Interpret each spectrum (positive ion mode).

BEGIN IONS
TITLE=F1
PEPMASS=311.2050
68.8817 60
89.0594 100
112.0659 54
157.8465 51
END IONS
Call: Composition C14H31O7+; not identified further. A better scan would help confirm this. Much of the strong signal is not assigned to this ion. Observed at 2.3 min. CE 35.

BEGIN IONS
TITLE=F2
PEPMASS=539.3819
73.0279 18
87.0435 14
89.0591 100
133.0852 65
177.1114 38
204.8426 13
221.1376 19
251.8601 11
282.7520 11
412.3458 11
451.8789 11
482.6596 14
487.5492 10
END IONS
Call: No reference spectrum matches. No formula scored well. The spectrum may be mixed. Observed at 2.4 min. CE 35.

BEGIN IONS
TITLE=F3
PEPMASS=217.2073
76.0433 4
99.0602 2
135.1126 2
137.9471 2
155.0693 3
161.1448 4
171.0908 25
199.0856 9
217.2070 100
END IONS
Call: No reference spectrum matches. No formula scored well. Neutral losses: C4H8 to 161.1448. Observed at 2.3 min. CE 35.

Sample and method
Organism: Homo sapiens
Acquired on: Obitrap ID-X Tribrid
Clinical group: deceased body donor
Decomposition stage: Skeletonised
Method: HILIC, positive ESI, metabolomics
Material: tibial bone
Time: 219 days post-mortem
Project: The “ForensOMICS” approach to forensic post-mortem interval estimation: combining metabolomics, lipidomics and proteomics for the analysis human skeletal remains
